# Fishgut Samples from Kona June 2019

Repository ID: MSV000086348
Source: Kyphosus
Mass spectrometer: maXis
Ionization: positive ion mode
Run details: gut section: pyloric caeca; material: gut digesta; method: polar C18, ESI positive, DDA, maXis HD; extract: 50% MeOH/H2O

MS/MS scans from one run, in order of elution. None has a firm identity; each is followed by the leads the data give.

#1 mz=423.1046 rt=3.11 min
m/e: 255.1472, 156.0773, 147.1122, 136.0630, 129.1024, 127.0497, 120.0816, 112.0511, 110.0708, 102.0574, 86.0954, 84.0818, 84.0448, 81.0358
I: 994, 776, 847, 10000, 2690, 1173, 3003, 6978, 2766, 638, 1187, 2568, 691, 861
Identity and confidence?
Fragments with one fitting formula: 84.0818 C5H10N+, 84.0448 C4H6NO+. Possible markers: 84.0818 (lysine or pipecolate immonium).

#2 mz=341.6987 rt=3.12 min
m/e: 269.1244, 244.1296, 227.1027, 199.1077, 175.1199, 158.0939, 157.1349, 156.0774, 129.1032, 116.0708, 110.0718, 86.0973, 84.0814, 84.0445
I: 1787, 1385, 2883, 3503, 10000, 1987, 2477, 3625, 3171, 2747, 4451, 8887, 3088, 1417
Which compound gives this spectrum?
Fragments with one fitting formula: 116.0708 C5H10NO2+, 86.0973 C5H12N+, 84.0814 C5H10N+, 84.0445 C4H6NO+. Possible markers: 86.0973 (leucine or isoleucine immonium), 84.0814 (lysine or pipecolate immonium).

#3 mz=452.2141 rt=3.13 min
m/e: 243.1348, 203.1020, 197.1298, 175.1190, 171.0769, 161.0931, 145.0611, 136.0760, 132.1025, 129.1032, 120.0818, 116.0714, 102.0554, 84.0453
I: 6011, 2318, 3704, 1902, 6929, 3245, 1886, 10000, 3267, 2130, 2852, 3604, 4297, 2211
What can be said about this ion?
Fragments with one fitting formula: 171.0769 C7H11N2O3+, 145.0611 C5H9N2O3+, 116.0714 C5H10NO2+, 102.0554 C4H8NO2+, 84.0453 C4H6NO+. Possible markers: 84.0453 (glutamate or glutamine fragment).

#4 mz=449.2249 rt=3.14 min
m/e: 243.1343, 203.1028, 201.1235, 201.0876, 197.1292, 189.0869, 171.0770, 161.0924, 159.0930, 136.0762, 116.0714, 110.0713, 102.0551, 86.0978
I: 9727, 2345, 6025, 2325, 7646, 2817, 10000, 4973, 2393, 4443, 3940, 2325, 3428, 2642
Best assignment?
Ion C18H33N4O9+, likely [M+H]+ of C18H32N4O9; structure open. Confidence 0.86.
Chance of each structure for C18H32N4O9 [M+H]+: 0.11 CC(C)CC(NC(=O)C(CCC(=O)O)NC(=O)C(NC(=O)C(N)CO)C(C)O)C(=O)O (in silico); 0.05 CCC(C)C(NC(=O)C(CCC(=O)O)NC(=O)C(NC(=O)C(N)CO)C(C)O)C(=O)O (in silico); 0.84 none of these
Peak formulas, by exact mass: 86.0978 C5H12N+; 102.0551 C4H8NO2+; 110.0713 C5H8N3+; 116.0714 C5H10NO2+; 136.0762 C8H10NO+; 159.0930 C10H11N2+; 161.0924 C6H13N2O3+; 171.0770 C7H11N2O3+; 189.0869 C7H13N2O4+; 197.1292 C10H17N2O2+; 201.0876 C8H13N2O4+; 201.1235 C9H17N2O3+; 203.1028 C8H15N2O4+; 243.1343 C11H19N2O4+

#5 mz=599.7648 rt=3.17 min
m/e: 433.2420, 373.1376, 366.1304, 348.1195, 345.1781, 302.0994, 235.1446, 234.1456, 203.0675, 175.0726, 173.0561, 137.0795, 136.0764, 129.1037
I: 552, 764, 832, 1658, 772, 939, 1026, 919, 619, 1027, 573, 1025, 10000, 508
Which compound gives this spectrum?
Fragments with one fitting formula: 173.0561 C6H9N2O4+.

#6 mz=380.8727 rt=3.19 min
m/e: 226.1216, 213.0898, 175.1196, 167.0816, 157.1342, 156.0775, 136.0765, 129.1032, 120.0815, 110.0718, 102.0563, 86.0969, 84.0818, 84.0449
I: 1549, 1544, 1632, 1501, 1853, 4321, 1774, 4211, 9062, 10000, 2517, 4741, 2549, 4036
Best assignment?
Fragments with one fitting formula: 102.0563 C4H8NO2+, 86.0969 C5H12N+, 84.0818 C5H10N+, 84.0449 C4H6NO+. Possible markers: 86.0969 (leucine or isoleucine immonium), 84.0818 (lysine or pipecolate immonium), 84.0449 (glutamate or glutamine fragment).

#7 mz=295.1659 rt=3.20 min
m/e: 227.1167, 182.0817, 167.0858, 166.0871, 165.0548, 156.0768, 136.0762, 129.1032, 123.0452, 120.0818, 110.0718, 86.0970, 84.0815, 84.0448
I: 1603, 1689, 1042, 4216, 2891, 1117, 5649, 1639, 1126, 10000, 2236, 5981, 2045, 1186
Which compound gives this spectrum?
Tentatively H-Leu-Tyr-OH, CC(C)CC(N)C(=O)NC(Cc1ccc(O)cc1)C(=O)O or a related isomer (C15H22N2O4, [M+H]+). Likely class: Carboxylic acids and derivatives. Confidence 0.65.
Chance of each structure for C15H22N2O4 [M+H]+: 0.08 H-Leu-Tyr-OH, CC(C)CC(N)C(=O)NC(Cc1ccc(O)cc1)C(=O)O; 0.03 2-(6-aminohexanoylamino)-3-(4-hydroxyphenyl)propanoic acid, NCCCCCC(=O)NC(Cc1ccc(O)cc1)C(=O)O; 0.89 none of these
Peak formulas, by exact mass: 84.0448 C4H6NO+; 84.0815 C5H10N+; 86.0970 C5H12N+; 123.0452 C7H7O2+; 136.0762 C8H10NO+; 165.0548 C9H9O3+; 166.0871 C9H12NO2+; 167.0858 C13H11+; 182.0817 C9H12NO3+; 227.1167 C11H17NO4+•

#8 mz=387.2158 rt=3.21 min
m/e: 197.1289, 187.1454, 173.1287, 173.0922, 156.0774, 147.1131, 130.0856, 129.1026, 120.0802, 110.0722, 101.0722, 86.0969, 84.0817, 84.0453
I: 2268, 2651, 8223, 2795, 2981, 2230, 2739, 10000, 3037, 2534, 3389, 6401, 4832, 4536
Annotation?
Fragments with one fitting formula: 147.1131 C6H15N2O2+, 101.0722 C4H9N2O+, 86.0969 C5H12N+, 84.0817 C5H10N+, 84.0453 C4H6NO+. Possible markers: 86.0969 (leucine or isoleucine immonium), 84.0817 (lysine or pipecolate immonium), 84.0453 (glutamate or glutamine fragment).
